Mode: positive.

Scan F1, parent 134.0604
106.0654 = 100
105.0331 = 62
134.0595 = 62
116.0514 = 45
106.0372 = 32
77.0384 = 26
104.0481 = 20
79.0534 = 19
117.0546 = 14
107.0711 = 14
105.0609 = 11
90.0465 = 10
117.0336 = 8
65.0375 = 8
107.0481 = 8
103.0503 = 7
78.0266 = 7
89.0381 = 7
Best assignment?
C8H8NO+; most likely C8H7NO as [M+H]+. No structure assigned. (p = 0.76). Retention time: 118 s.
Ranked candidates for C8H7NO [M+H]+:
  2-Oxindole, O=C1Cc2ccccc2N1, p=21%
  5-hydroxyindole, Oc1ccc2[nH]ccc2c1, p=6%
  2H-1,2-benzoxazine, C1=Cc2ccccc2ON1, p=4%
  4-Hydroxyindole, Oc1cccc2[nH]ccc12, p=3%
  not listed, p=66%
Peaks:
  134.0595 precursor
  117.0336 C8H5O+ loss of NH3
  107.0481 C7H7O+ loss of HCN
  106.0654 C7H8N+ loss of CO
  105.0331 C7H5O+ loss of CH3N
  89.0381 C7H5+ loss of CH3NO
  79.0534 C6H7+ loss of C2HNO
  77.0384 C6H5+ loss of C2H3NO
  65.0375 C5H5+ loss of C3H3NO

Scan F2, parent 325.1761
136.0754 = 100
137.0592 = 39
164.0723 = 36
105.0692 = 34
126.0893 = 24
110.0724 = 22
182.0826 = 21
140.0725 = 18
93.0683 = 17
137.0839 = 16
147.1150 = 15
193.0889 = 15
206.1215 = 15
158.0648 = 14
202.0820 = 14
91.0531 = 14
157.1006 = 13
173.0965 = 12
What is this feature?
Best ion formula, uncertain: C16H25N2O5+. This ion alone may not settle the call. (p = 0.65). Retention time: 120 s.
Peaks:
  193.0889 C14H11N+•
  182.0826 C9H12NO3+
  173.0965 C12H13O+
  157.1006 C12H13+
  137.0839 C8H11NO+•
  137.0592 C8H9O2+
  136.0754 C8H10NO+
  105.0692 C8H9+
  91.0531 C7H7+

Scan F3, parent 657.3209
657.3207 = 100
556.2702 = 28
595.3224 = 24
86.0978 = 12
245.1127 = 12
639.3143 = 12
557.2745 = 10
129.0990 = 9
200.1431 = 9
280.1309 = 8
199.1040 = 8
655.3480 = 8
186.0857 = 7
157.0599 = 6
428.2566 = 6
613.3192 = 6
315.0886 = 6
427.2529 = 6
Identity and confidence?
C30H46N6NaO9+; most likely C30H46N6O9 as [M+Na]+. No structure assigned. This ion alone may not settle the call. (p = 0.87). Retention time: 116 s.
Peaks:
  657.3207 precursor
  639.3143 C30H44N6NaO8+ loss of H2O
  595.3224 C29H44N6NaO6+ loss of CH2O3
  556.2702 C26H39N5NaO7+
  200.1431 C14H18N+
  186.0857 C5H13N3NaO3+
  157.0599 C6H9N2O3+

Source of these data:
Organism or sample type: Mus musculus
Mass spectrometer: impact
Material: feces
Genotype: ApoE knockout
Title: ApoE-Knockout Mice Hypoxia Antibiotics
Repository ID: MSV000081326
